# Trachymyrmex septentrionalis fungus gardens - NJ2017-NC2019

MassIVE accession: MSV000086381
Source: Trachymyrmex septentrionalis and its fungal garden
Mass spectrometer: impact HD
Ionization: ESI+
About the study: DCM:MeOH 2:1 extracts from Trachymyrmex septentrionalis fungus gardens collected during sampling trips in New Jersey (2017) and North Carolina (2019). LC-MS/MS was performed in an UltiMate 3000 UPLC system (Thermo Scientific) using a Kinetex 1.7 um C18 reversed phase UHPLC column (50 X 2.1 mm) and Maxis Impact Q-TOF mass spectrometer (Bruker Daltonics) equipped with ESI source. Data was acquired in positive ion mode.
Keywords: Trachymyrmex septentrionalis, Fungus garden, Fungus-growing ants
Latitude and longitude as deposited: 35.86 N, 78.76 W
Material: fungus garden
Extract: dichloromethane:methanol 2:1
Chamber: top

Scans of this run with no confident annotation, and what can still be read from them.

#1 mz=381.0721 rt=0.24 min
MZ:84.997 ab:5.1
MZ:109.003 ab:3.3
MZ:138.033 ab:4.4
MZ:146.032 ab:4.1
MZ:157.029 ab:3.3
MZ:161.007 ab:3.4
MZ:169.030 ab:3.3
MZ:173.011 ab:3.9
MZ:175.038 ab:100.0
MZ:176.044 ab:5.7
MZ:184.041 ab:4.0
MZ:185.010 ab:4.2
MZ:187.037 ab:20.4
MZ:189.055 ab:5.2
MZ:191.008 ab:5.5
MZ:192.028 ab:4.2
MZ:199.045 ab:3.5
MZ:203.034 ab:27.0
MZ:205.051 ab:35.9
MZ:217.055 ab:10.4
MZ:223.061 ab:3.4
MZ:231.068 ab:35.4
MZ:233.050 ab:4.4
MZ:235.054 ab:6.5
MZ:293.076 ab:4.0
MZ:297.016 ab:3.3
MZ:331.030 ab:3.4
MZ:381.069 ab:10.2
Ranked ion formulas (unconfirmed): C11H17N4O9S+ 0.23.

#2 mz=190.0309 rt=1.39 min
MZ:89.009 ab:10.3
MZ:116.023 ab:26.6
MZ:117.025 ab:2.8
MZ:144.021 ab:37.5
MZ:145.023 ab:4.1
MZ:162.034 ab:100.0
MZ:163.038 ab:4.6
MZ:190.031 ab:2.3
Probably not a sample metabolite as such: calcium adduct ion, CaC6H13NOCl+.

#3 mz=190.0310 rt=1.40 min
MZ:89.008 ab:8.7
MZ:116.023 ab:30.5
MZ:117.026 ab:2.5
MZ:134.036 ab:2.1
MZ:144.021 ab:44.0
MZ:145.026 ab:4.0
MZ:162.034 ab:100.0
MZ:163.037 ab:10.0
Probably not a sample metabolite as such: calcium adduct ion, CaC6H13NOCl+.

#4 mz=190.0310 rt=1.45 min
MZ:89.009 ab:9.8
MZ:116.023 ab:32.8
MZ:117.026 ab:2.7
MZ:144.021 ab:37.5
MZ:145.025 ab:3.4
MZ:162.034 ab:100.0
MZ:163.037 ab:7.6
Probably not a sample metabolite as such: calcium adduct ion, CaC6H13NOCl+.

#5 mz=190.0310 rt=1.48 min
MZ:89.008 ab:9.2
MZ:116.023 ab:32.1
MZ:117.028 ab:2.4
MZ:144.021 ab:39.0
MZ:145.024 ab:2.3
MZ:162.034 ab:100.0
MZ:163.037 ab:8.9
Probably not a sample metabolite as such: calcium adduct ion, CaC6H13NOCl+.

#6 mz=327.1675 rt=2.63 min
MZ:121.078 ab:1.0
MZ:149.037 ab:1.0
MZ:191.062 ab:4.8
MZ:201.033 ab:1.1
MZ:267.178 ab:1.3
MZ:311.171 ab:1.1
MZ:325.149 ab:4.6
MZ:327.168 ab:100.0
Best ion formula, uncertain: C17H24N2NaO3+. This scan alone may not settle the call.

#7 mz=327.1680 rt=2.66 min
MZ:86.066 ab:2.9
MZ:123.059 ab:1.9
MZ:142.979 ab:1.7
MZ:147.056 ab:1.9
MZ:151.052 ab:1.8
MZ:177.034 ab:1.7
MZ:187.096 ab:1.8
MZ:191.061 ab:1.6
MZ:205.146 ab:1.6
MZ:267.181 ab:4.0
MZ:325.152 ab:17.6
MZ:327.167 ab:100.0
Best ion formula, uncertain: C17H24N2NaO3+. This scan alone may not settle the call.

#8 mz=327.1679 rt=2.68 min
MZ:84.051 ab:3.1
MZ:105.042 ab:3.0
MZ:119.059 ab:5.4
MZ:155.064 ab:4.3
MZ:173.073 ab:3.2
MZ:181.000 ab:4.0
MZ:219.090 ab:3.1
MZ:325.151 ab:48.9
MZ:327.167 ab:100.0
Best ion formula, uncertain: C17H24N2NaO3+. This scan alone may not settle the call.

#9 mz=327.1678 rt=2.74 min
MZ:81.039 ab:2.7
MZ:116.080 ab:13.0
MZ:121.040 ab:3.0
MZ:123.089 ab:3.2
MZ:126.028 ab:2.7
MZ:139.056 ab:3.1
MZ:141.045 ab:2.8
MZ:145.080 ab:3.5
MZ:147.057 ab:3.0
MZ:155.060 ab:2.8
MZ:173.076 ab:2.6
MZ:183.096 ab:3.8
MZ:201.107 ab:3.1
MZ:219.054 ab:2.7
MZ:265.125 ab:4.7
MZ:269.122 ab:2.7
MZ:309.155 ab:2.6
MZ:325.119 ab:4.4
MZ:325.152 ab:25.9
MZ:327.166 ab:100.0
Best ion formula, uncertain: C17H24N2NaO3+. This scan alone may not settle the call.

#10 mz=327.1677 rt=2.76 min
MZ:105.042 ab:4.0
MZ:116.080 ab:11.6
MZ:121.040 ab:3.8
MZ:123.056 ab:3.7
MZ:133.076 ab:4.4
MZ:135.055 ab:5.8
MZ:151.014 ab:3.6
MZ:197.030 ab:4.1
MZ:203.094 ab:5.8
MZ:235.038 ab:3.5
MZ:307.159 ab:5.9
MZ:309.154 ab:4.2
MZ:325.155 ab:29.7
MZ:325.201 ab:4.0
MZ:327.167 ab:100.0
Best ion formula, uncertain: C17H24N2NaO3+. This scan alone may not settle the call.

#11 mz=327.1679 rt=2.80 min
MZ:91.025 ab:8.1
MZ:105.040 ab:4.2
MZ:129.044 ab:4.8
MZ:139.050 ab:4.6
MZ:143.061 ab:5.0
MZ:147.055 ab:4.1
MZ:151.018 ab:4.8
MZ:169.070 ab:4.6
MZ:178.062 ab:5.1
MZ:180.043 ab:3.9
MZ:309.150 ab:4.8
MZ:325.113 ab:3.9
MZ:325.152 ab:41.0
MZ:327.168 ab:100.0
Best ion formula, uncertain: C17H24N2NaO3+. This scan alone may not settle the call.

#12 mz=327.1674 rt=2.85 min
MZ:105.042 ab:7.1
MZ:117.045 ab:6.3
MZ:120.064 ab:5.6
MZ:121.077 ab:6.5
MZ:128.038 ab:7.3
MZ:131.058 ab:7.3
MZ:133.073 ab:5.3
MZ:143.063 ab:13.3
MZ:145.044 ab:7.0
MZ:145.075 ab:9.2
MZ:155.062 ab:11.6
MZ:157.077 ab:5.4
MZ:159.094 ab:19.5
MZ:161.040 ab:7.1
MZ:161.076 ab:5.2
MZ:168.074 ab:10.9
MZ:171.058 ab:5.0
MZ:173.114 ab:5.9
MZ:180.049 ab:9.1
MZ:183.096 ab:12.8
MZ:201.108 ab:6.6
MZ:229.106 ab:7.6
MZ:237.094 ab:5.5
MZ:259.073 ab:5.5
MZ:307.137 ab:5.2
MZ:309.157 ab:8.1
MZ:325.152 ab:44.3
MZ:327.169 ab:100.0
Losses from the precursor: H2O to 309.157. Fragments with one fitting formula: 117.045 C7H5N2+.

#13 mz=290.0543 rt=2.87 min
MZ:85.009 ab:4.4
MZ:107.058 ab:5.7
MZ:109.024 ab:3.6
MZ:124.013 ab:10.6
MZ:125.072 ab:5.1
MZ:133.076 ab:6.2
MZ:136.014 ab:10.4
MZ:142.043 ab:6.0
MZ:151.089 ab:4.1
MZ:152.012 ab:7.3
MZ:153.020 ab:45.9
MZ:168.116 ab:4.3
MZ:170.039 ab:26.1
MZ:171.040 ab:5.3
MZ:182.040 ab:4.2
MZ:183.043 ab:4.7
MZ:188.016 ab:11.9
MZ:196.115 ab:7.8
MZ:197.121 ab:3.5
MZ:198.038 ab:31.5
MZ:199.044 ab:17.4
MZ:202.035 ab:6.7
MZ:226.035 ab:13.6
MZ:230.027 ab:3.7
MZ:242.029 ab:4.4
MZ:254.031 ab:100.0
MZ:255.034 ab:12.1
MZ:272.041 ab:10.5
Fragments with one fitting formula: 171.040 C6H7N2O4+, 133.076 C8H9N2+.

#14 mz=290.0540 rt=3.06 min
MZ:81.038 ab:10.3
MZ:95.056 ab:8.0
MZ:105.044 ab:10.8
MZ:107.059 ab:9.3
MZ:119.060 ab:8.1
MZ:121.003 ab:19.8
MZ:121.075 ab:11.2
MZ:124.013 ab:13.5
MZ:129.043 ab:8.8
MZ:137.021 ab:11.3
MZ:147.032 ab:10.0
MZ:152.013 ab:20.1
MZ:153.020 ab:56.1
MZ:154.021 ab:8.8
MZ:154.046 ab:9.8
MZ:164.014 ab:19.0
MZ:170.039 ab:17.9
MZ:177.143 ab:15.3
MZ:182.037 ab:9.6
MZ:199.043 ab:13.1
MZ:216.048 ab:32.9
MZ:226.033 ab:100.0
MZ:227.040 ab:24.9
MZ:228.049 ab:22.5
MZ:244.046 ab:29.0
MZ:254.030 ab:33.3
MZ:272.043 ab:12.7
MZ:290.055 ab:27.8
Losses from the precursor: H2O to 272.043. Fragments with one fitting formula: 119.060 C7H7N2+.

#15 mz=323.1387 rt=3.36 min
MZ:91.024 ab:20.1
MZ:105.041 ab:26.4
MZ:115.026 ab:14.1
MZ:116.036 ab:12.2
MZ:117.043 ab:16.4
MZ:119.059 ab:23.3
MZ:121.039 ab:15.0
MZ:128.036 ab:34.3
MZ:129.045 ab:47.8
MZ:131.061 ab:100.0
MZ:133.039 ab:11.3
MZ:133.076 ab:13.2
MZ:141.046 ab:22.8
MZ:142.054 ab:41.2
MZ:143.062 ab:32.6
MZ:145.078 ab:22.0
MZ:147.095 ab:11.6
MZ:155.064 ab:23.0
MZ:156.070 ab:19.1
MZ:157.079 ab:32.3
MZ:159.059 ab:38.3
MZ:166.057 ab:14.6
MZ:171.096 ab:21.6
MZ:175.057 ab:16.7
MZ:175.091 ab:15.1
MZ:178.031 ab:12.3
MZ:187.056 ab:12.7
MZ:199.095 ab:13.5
Fragments with one fitting formula: 133.076 C8H9N2+, 131.061 C8H7N2+, 129.045 C8H5N2+.

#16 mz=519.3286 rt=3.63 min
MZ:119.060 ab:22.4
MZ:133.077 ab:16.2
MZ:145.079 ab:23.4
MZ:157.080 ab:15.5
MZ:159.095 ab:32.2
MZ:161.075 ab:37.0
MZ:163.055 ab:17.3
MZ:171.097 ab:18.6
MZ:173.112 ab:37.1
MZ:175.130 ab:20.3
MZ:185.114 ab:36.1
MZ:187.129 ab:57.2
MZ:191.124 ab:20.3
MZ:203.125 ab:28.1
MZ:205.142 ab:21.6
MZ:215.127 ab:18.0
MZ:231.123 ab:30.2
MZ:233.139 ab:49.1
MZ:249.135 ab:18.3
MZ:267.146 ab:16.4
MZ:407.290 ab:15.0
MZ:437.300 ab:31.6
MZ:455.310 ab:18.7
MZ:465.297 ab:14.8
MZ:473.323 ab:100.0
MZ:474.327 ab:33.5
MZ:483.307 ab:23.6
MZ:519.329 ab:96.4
Losses from the precursor: 2 H2O to 483.307, CH2O2 to 473.323, 3 H2O to 465.297. Fragments with one fitting formula: 119.060 C7H7N2+.

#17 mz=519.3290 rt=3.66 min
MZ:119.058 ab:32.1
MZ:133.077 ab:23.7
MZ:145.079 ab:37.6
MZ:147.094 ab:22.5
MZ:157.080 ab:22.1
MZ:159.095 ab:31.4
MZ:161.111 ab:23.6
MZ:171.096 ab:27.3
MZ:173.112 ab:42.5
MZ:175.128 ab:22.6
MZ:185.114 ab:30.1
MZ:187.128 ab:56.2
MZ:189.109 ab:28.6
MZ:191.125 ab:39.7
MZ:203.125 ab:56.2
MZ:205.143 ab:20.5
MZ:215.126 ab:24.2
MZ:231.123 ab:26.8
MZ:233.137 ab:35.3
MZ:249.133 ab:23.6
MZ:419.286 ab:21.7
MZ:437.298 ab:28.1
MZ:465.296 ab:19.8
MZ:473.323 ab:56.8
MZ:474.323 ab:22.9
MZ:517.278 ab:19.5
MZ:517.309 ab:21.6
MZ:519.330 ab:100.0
Losses from the precursor: CH2O2 to 473.323, 3 H2O to 465.296.

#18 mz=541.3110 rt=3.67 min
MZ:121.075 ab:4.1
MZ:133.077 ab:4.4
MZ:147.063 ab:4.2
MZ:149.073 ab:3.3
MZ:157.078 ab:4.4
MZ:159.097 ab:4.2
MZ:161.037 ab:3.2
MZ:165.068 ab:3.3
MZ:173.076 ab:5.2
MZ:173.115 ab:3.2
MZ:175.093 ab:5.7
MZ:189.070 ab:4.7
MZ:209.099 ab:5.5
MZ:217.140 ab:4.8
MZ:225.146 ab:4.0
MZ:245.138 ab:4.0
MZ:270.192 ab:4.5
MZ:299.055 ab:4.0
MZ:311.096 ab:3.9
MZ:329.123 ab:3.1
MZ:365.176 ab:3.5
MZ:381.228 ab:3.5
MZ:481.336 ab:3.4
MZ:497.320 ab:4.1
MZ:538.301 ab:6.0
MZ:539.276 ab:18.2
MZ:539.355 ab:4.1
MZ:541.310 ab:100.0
Losses from the precursor: CO2 to 497.320. Fragments with one fitting formula: 133.077 C8H9N2+.

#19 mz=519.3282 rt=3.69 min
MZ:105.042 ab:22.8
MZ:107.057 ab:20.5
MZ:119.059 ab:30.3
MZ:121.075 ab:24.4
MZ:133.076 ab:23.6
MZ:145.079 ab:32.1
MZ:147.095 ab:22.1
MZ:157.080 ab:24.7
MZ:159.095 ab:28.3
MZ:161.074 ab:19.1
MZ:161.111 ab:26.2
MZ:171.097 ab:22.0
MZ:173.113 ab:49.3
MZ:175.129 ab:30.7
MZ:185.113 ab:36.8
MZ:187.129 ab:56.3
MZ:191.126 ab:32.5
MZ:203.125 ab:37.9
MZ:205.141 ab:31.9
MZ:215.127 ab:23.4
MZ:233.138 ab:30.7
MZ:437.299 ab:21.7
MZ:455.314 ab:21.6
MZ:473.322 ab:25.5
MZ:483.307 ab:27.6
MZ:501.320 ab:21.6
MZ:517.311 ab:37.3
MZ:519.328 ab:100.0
Losses from the precursor: 2 H2O to 483.307, CH2O2 to 473.322. Fragments with one fitting formula: 133.076 C8H9N2+.
